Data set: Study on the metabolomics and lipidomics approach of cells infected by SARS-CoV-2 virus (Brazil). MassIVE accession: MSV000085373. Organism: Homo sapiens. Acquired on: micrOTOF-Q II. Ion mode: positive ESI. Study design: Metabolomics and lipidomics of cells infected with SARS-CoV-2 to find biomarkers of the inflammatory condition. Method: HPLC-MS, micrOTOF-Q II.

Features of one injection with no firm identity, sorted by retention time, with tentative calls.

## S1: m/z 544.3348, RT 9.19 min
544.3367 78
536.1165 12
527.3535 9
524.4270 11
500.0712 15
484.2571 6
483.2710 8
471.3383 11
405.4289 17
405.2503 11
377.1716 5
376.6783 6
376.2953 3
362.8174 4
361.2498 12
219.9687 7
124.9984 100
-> Ion formula probably C28H51NO7P+. A better scan would help confirm this. (p = 0.79)

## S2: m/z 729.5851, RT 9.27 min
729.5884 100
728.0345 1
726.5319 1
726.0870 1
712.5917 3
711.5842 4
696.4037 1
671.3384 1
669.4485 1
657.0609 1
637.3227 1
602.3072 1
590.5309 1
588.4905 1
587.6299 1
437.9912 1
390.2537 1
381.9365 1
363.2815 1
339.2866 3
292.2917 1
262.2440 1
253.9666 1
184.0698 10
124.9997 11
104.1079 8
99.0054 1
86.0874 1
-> Ion formula C41H82N2O6P+; adduct and structure open. A better scan would help confirm this.

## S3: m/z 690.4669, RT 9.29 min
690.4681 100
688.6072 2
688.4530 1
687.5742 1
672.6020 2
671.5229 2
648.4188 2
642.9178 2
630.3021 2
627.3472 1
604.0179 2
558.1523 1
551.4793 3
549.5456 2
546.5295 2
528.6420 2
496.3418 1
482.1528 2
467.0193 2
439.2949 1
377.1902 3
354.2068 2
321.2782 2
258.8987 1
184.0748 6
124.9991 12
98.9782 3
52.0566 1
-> Losses from the precursor: C3H6 to 648.4188. Main product ions: 648.4188 C33H63NO9P+, 354.2068 C22H28NO3+, 321.2782 C21H37O2+, 184.0748 C12H10NO+. Tentatively the lipid PS 30:0 (C36H70NO10P, [M+H-H2O]+). (p = 0.64)

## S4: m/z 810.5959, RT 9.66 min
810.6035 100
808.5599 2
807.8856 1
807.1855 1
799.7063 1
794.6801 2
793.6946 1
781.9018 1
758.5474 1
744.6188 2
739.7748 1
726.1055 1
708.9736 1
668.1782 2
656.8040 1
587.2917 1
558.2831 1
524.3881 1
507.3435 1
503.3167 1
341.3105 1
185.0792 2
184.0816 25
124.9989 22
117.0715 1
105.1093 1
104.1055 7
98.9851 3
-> Fragment formulas: 758.5474 C45H77NO6P+, 507.3435 C26H52O7P+, 185.0792 C9H13O4+, 104.1055 C5H14NO+. Ion formula C46H85NO8P+; adduct and structure open. Class: Glycerophospholipids. (p = 0.90)

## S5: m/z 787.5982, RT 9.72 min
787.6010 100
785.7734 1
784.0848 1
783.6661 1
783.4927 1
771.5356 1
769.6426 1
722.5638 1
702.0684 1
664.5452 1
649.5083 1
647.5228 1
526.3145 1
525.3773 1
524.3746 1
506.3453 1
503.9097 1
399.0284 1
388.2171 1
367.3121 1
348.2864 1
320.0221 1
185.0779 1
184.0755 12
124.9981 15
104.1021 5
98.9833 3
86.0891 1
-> Ion formula probably C44H85NO8P+. The selected precursor is its M+1 isotope peak. (p = 0.85)

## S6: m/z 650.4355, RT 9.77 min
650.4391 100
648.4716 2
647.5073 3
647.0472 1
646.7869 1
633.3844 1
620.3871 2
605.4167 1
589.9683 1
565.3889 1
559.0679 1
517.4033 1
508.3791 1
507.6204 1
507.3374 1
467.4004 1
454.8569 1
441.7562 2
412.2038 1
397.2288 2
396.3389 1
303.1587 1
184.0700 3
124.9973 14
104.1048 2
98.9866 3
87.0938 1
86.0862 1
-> Main product ions: 620.3871 C31H59NO9P+, 605.4167 C32H62O8P+, 303.1587 C18H23O4+. Ion formula probably C33H65NO9P+.

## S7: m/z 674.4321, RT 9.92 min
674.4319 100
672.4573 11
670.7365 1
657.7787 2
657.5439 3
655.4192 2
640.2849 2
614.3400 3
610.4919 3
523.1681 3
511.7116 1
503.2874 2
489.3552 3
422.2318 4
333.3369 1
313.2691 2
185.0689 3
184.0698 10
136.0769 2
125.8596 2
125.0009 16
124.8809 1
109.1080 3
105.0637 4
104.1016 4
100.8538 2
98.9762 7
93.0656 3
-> Probably PS 29:1, C35H66NO10P, as [M+H-H2O]+.

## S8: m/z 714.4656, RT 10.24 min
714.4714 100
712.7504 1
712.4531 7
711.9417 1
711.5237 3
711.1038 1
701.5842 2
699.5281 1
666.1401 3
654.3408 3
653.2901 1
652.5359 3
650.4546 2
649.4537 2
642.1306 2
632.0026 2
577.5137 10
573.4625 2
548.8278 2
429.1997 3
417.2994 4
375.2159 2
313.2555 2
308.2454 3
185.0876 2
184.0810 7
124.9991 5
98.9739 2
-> Losses from the precursor: CH2O2 + H2O to 650.4546. Ion formula probably C38H69NO9P+. A better scan would help confirm this.

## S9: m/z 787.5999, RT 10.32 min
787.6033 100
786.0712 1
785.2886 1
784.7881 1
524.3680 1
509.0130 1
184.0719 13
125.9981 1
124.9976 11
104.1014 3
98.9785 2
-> Ion formula C44H85NO8P+; adduct and structure open. The selected precursor is its M+1 isotope peak.

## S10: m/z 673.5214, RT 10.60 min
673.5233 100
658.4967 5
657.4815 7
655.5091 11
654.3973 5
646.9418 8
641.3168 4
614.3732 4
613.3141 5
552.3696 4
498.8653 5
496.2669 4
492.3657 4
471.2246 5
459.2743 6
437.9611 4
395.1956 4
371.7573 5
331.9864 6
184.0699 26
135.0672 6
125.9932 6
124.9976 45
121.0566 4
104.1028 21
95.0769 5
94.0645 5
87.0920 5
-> Losses from the precursor: H2O to 655.5091. Fragment formulas: 655.5091 C37H72N2O5P+, 125.9932 CH5NO4P+. Likely formula C37H73N2O6P ([M+H]+, ion C37H74N2O6P+).

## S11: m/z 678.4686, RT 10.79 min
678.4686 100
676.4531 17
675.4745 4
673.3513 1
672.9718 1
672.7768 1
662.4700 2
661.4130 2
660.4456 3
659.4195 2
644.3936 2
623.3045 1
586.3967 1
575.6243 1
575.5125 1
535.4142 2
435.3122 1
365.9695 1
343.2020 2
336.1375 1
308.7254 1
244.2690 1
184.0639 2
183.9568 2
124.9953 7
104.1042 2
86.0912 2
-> Ion formula probably C35H69NO9P+. A better scan would help confirm this.

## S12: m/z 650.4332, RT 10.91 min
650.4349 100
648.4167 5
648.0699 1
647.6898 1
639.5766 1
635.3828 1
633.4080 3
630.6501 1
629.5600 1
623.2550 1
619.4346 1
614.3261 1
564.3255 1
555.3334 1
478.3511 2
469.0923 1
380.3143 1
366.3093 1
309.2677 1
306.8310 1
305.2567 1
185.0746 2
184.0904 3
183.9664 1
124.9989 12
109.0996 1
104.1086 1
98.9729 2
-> Losses from the precursor: NH3 to 633.4080. Ion formula probably C33H65NO9P+. A better scan would help confirm this. (p = 0.73)

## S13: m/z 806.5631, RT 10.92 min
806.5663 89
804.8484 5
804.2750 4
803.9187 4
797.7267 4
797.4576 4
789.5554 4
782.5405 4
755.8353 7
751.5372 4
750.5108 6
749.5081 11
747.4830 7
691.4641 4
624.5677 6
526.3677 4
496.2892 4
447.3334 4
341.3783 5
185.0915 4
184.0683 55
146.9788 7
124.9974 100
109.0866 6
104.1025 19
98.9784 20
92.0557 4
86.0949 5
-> Fragment formulas: 749.5081 C43H74O8P+, 624.5677 C42H74NO2+, 341.3783 C23H49O+, 185.0915 C6H18O4P+, 86.0949 C5H12N+. Ion formula C46H81NO8P+; adduct and structure open. Much of the strong signal is not assigned to this ion.

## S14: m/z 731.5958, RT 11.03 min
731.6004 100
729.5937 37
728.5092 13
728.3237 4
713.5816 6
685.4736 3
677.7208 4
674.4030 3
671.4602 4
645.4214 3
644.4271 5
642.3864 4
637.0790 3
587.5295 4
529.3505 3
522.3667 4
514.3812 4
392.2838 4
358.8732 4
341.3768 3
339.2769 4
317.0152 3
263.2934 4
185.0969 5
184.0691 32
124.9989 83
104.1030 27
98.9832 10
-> Assigned ions: 341.3768 C23H49O+, 98.9832 H4O4P+. Ion formula probably C41H84N2O6P+.

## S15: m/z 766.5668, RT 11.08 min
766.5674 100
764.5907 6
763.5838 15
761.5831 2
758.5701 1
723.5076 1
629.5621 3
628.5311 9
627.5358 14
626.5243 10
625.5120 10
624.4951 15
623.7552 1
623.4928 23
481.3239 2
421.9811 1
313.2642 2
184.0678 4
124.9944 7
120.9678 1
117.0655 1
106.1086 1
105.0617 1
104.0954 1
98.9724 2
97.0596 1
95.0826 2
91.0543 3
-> Peaks explained: 627.5358 C41H71O4+, 626.5243 C37H73NO4P+, 624.4951 C33H71NO7P+. Tentatively the lipid PC O-36:4;O (C44H82NO8P, [M+H-H2O]+). (p = 0.57)
